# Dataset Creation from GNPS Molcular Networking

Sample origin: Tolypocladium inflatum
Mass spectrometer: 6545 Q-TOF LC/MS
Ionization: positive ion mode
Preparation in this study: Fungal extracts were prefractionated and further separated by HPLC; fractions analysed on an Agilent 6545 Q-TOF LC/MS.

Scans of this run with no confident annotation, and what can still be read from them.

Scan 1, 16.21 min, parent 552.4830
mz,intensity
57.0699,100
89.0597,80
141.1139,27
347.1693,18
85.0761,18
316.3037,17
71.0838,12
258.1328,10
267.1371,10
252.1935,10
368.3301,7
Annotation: Ion formula probably C30H66NO7+. Confidence 0.74.
Peak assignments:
  57.0699 C4H9+

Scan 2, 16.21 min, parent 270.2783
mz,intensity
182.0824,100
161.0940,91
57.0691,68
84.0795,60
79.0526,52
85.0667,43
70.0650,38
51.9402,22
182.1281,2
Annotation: Ion formula probably C17H36NO+. Some main peaks are unassigned, so the spectrum may be mixed.

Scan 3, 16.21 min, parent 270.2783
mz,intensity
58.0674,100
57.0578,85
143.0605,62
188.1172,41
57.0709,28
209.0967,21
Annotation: The ion is C17H36NO+. A better scan would help confirm this. Some main peaks are unassigned, so the spectrum may be mixed.

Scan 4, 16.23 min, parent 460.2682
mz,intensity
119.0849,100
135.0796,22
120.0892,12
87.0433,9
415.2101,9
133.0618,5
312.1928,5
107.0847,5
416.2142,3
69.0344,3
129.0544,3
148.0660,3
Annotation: The ion is C26H38NO6+. A better scan would help confirm this. Confidence 0.92.
Peak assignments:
  87.0433 C4H7O2+
  107.0847 C8H11+
  119.0849 C9H11+
  135.0796 C9H11O+
  415.2101 C24H31O6+

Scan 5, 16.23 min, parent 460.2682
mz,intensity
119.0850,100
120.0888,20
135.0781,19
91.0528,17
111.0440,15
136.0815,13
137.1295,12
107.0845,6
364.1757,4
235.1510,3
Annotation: The ion is C26H38NO6+. A better scan would help confirm this. Confidence 0.92.
Peak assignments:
  107.0845 C8H11+
  111.0440 C6H7O2+
  119.0850 C9H11+
  364.1757 C19H26NO6+

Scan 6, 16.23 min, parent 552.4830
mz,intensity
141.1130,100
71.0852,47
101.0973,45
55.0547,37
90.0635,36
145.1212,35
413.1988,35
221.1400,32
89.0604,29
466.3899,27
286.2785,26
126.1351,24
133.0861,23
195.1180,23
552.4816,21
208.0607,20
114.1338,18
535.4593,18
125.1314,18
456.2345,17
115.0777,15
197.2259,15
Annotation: Ion formula probably C30H66NO7+. A better scan would help confirm this.

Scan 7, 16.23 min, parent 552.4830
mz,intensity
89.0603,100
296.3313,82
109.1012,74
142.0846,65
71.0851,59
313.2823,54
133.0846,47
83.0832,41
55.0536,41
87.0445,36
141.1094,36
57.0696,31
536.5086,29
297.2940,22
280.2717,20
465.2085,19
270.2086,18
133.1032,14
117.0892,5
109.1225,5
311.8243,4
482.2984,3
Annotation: Ion formula probably C30H66NO7+. Confidence 0.74.
Peak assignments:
  55.0536 C4H7+
  57.0696 C4H9+
  71.0851 C5H11+
  87.0445 C4H7O2+
  109.1012 C8H13+
  296.3313 C20H42N+

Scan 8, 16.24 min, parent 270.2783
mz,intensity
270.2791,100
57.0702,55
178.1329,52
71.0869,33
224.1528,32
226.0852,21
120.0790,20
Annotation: Ion formula probably C17H36NO+.

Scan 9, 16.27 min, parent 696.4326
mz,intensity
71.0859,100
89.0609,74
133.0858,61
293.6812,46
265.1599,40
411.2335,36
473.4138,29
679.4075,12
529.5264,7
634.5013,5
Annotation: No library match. Formula: undetermined. Mass differences fit NH3 to 679.4075. By mass alone: 71.0859 C5H11+.

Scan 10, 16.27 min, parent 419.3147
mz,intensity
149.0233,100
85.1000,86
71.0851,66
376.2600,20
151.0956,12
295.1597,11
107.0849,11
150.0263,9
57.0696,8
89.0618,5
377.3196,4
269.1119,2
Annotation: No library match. Formula: undetermined. By mass alone: 107.0849 C8H11+, 71.0851 C5H11+, 57.0696 C4H9+.

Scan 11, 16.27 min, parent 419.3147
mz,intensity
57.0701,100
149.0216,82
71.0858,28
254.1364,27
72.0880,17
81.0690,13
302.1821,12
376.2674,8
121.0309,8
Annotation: Tentatively Diisononyl phthalate, CC(C)CCCCCCOC(=O)c1ccccc1C(=O)OCCCCCCC(C)C or a related isomer (C26H42O4, [M+H]+). Class: Benzene and substituted derivatives. A better scan would help confirm this. Confidence 0.65.
Structure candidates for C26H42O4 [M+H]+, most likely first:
  Diisononyl phthalate, CC(C)CCCCCCOC(=O)c1ccccc1C(=O)OCCCCCCC(C)C, p=0.34
  Bis(3,5,5-trimethylhexyl) phthalate, CC(CCOC(=O)c1ccccc1C(=O)OCCC(C)CC(C)(C)C)CC(C)(C)C, p=0.08
  CC(C)CCCCCCCOC(=O)c1ccccc1C(=O)OCCCCCC(C)C, p=0.06
  Dinonyl phthalate, CCCCCCCCCOC(=O)c1ccccc1C(=O)OCCCCCCCCC, p=0.03
  bis(2,6-dimethylheptyl) benzene-1,2-dicarboxylate, CC(C)CCCC(C)COC(=O)c1ccccc1C(=O)OCC(C)CCCC(C)C, p=0.03
  something else, p=0.46
Peak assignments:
  57.0701 C4H9+
  71.0858 C5H11+
  81.0690 C6H9+

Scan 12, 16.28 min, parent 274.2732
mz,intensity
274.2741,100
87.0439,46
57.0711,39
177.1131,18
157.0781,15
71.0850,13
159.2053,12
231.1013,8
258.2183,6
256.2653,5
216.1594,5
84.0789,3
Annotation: The ion is C16H36NO2+.

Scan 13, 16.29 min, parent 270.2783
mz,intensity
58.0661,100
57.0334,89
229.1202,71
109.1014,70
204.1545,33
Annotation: The ion is C17H36NO+. A better scan would help confirm this. Confidence 0.95.
Peak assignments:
  57.0334 C3H5O+
  58.0661 C3H8N+
  109.1014 C8H13+

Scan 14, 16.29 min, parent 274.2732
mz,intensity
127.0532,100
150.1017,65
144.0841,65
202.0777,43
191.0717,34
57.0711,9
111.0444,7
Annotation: Ion formula probably C16H36NO2+. Some main peaks are unassigned, so the spectrum may be mixed.

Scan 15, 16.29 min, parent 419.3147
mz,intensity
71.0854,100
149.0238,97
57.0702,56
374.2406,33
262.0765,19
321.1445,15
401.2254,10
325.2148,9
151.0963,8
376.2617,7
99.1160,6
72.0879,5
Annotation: Ion C26H43O4+, likely [M+H]+ of C26H42O4; structure open. Class: Benzene and substituted derivatives. Confidence 0.95.
Structure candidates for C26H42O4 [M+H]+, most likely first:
  Diisononyl phthalate, CC(C)CCCCCCOC(=O)c1ccccc1C(=O)OCCCCCCC(C)C, p=0.30
  Bis(3,5,5-trimethylhexyl) phthalate, CC(CCOC(=O)c1ccccc1C(=O)OCCC(C)CC(C)(C)C)CC(C)(C)C, p=0.07
  CC(C)CCCCCCCOC(=O)c1ccccc1C(=O)OCCCCCC(C)C, p=0.05
  bis(2,6-dimethylheptyl) benzene-1,2-dicarboxylate, CC(C)CCCC(C)COC(=O)c1ccccc1C(=O)OCC(C)CCCC(C)C, p=0.03
  something else, p=0.55
Peak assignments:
  57.0702 C4H9+
  71.0854 C5H11+
  99.1160 C7H15+
  149.0238 C8H5O3+
  151.0963 C6H15O4+

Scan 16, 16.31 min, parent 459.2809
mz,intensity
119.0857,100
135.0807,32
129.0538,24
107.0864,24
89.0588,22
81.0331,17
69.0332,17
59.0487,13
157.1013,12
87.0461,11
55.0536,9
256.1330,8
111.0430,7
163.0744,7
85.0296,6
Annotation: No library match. Formula: undetermined. By mass alone: 157.1013 C12H13+, 135.0807 C9H11O+, 119.0857 C9H11+, 89.0588 C4H9O2+, 59.0487 C3H7O+, 55.0536 C4H7+.

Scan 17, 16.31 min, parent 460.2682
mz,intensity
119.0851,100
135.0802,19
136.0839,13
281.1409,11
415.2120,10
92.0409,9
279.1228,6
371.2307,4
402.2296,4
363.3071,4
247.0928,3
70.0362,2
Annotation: The ion is C26H38NO6+. A better scan would help confirm this. Confidence 0.91.
Peak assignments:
  119.0851 C9H11+
  135.0802 C9H11O+
  279.1228 C15H19O5+
  281.1409 C18H19NO2+•
  415.2120 C24H31O6+

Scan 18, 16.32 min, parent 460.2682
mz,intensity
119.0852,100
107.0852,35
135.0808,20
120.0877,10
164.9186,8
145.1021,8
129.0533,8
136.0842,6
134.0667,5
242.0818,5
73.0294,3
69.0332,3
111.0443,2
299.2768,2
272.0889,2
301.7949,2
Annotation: The ion is C26H38NO6+. A better scan would help confirm this. Confidence 0.91.
Peak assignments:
  107.0852 C8H11+
  119.0852 C9H11+
  135.0808 C9H11O+
  242.0818 C14H12NO3+

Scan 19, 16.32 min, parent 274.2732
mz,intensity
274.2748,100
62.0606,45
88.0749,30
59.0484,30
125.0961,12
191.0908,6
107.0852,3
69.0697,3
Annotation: The ion is C16H36NO2+. Confidence 0.95.
Structure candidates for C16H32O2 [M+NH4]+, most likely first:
  Palmitic acid, CCCCCCCCCCCCCCCC(=O)O, p=0.30
  something else, p=0.70
Peak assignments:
  59.0484 C3H7O+
  62.0606 C2H8NO+
  69.0697 C5H9+
  88.0749 C4H10NO+
  107.0852 C8H11+
  125.0961 C8H13O+
  274.2748 C16H36NO2+ (precursor)

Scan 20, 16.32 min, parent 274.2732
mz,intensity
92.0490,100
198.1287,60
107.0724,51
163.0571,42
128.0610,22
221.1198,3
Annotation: Ion formula probably C16H36NO2+.

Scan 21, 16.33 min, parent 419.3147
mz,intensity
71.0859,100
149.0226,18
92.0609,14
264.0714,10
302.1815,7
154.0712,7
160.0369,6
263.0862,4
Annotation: Ion formula probably C26H43O4+. Confidence 0.65.
Structure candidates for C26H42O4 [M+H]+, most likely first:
  Bis(3,5,5-trimethylhexyl) phthalate, CC(CCOC(=O)c1ccccc1C(=O)OCCC(C)CC(C)(C)C)CC(C)(C)C, p=0.16
  Diisononyl phthalate, CC(C)CCCCCCOC(=O)c1ccccc1C(=O)OCCCCCCC(C)C, p=0.11
  something else, p=0.73
Peak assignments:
  71.0859 C5H11+
  149.0226 C8H5O3+

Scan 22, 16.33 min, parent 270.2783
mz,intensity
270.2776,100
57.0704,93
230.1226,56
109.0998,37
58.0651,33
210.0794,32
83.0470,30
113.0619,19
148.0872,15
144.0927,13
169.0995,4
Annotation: Ion formula probably C17H36NO+.
